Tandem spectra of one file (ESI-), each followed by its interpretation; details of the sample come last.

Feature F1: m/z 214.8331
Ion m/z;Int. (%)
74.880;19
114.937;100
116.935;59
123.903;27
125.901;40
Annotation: Reads as inorganic or metal-containing ion. Confidence 0.80. Retention time: 518 s. Collision energy 77.

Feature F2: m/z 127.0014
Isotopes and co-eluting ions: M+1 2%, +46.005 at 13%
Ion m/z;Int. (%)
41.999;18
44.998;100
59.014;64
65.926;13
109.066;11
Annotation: Probably not a sample metabolite as such: salt cluster ion, C3H4O4Na-. Confidence 0.97. Retention time: 519 s. Collision energy 77.

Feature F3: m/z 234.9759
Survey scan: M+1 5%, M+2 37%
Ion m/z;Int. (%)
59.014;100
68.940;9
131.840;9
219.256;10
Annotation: Reads as inorganic or metal-containing ion. This scan alone may not settle the call. Confidence 0.78. Retention time: 519 s. Collision energy 77.

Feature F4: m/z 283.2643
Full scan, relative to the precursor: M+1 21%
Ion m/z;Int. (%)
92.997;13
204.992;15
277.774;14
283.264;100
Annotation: Tentative composition C18H35O2-. Retention time: 519 s. Collision energy 77.

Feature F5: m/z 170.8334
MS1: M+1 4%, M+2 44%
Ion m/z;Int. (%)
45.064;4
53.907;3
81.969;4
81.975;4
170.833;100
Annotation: Reads as inorganic or metal-containing ion. Confidence 0.65. Retention time: 521 s. Collision energy 77.

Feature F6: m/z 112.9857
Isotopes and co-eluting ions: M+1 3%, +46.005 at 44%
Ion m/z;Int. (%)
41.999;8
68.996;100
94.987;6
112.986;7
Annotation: Tentatively Trifluoroacetic acid, O=C(O)C(F)(F)F (C2HF3O2, [M-H]-). Confidence 0.51. Retention time: 521 s. Collision energy 77.
Assigned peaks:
  68.996 CF3-
  112.986 C2F3O2- precursor
Structure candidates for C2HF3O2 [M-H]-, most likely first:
  Trifluoroacetic acid, O=C(O)C(F)(F)F, p=51%
  2,2-difluoro-2-hydroxyacetyl fluoride, O=C(F)C(O)(F)F, p=11%
  difluoromethyl carbonofluoridate, O=C(F)OC(F)F, p=5%
  none of these, p=33%

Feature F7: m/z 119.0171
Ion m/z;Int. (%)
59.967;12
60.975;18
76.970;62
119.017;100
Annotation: Tentative composition C4H7O2S-. Class: Sulfonyls. Confidence 0.51. The spectrum may be mixed. Retention time: 521 s. Collision energy 77.
Assigned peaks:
  60.975 CHOS-
  76.970 CHO2S-
  119.017 C4H7O2S- precursor

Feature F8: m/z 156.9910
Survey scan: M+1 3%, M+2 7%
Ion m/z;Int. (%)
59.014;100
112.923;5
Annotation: Neutral losses: H3PO4 to 59.014. Retention time: 523 s. Collision energy 77.

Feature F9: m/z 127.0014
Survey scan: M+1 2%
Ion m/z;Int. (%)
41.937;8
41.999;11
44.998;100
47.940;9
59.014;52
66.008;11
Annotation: Probably not a sample metabolite as such: salt cluster ion, C3H4O4Na-. Confidence 0.97. Retention time: 523 s. Collision energy 77.

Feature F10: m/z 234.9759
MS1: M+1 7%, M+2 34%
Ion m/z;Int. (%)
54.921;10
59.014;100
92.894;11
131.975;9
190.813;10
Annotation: Reads as inorganic or metal-containing ion. This scan alone may not settle the call. Confidence 0.78. Retention time: 523 s. Collision energy 77.

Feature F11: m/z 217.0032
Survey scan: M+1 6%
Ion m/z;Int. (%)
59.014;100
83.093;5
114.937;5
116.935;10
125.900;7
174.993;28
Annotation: Candidate ion formulas, none certain: C4H11O6P2- (score 0.22, explains 60%); C5H5N4O4S- (score 0.09, explains 60%). Neutral losses: C2H2O to 174.993. Retention time: 524 s. Collision energy 77.

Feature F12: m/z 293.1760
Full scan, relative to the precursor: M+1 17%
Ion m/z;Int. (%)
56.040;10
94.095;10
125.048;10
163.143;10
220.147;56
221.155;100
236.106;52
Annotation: Candidate ion formulas, none certain: C17H25O4- (score 0.86, explains 66%). Retention time: 524 s. Collision energy 77.

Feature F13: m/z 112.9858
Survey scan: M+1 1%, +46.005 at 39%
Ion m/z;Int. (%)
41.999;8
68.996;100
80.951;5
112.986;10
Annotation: Tentatively Trifluoroacetic acid, O=C(O)C(F)(F)F (C2HF3O2, [M-H]-). Class: Carboxylic acids and derivatives. Confidence 0.55. Retention time: 525 s. Collision energy 77.
Assigned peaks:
  68.996 CF3-
  112.986 C2F3O2- precursor
Structure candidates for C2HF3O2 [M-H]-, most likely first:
  Trifluoroacetic acid, O=C(O)C(F)(F)F, p=55%
  2,2-difluoro-2-hydroxyacetyl fluoride, O=C(F)C(O)(F)F, p=10%
  3,3,4-trifluorodioxetane, FC1OOC1(F)F, p=4%
  none of these, p=31%

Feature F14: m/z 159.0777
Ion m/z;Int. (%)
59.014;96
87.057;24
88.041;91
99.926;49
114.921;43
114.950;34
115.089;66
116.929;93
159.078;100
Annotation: [M-H]- of C6H12N2O3; probably alanyl-L-alanine, CC(N)C(=O)NC(C)C(=O)O or a near isomer. Class: Carboxylic acids and derivatives. This scan alone may not settle the call. Confidence 0.81. The spectrum may be mixed. Retention time: 526 s. Collision energy 77.
Assigned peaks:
  59.014 C2H3O2-
  87.057 C3H7N2O-
  88.041 C3H6NO2-
  115.089 C5H11N2O-
  159.078 C6H11N2O3- precursor
Structure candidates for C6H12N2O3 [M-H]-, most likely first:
  alanyl-L-alanine, CC(N)C(=O)NC(C)C(=O)O, p=81%
  none of these, p=19%

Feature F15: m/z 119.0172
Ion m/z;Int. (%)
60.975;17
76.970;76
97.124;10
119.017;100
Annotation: Likely formula C4H8O2S ([M-H]-, ion C4H7O2S-). Confidence 0.72. The spectrum may be mixed. Retention time: 526 s. Collision energy 77.
Assigned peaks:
  60.975 CHOS-
  76.970 CHO2S-
  119.017 C4H7O2S- precursor
Structure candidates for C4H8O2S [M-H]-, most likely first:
  Allyl methyl sulfone, C=CCS(C)(=O)=O, p=12%
  none of these, p=88%

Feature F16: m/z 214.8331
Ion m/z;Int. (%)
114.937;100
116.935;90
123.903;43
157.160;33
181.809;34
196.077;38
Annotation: Reads as inorganic or metal-containing ion. Confidence 0.80. Retention time: 526 s. Collision energy 77.

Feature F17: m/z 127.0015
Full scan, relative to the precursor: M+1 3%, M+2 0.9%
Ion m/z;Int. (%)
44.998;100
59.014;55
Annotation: Probably not a sample metabolite as such: salt cluster ion, C3H4O4Na-. Confidence 0.97. Retention time: 527 s. Collision energy 77.

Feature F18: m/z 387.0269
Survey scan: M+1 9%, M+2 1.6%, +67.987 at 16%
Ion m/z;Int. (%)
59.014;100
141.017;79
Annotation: Probably not a sample metabolite as such: salt cluster ion, C10H15O10Na4-. Confidence 0.95. Retention time: 528 s. Collision energy 77.

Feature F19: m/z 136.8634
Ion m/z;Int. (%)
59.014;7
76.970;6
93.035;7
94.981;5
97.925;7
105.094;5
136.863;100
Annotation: Reads as inorganic or metal-containing ion. This scan alone may not settle the call. Confidence 0.78. Retention time: 528 s. Collision energy 77.

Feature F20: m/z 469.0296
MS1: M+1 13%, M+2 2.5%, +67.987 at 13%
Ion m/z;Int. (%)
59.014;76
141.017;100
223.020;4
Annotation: Probably not a sample metabolite as such: salt cluster ion, C12H18O12Na5-. Confidence 0.92. Retention time: 528 s. Collision energy 77.

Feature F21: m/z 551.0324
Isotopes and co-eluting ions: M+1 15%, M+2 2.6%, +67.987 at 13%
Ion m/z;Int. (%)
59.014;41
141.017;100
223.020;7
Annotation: Probably not a sample metabolite as such: salt cluster ion, C14H21O14Na6-. Confidence 0.94. Retention time: 528 s. Collision energy 77.

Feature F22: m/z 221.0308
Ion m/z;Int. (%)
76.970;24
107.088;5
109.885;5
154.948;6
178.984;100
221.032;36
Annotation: Reads as inorganic or metal-containing ion. Confidence 0.80. Retention time: 528 s. Collision energy 77.

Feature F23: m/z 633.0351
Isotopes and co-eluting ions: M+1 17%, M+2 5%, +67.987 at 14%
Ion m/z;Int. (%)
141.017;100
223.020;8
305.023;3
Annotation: Probably not a sample metabolite as such: salt cluster ion, C16H24O16Na7-. Confidence 0.73. Retention time: 528 s. Collision energy 77.

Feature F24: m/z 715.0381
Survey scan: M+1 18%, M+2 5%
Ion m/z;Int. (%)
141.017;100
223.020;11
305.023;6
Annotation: Probably not a sample metabolite as such: salt cluster ion, C18H27O18Na8-. Confidence 0.65. Retention time: 529 s. Collision energy 77.

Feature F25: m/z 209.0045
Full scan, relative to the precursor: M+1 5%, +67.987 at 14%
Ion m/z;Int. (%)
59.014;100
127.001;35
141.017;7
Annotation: Probably not a sample metabolite as such: salt cluster ion, C5H7O6Na2-. Confidence 0.97. Retention time: 529 s. Collision energy 77.

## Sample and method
MS platform: Thermo Orbitrap Exploris 240
Sample: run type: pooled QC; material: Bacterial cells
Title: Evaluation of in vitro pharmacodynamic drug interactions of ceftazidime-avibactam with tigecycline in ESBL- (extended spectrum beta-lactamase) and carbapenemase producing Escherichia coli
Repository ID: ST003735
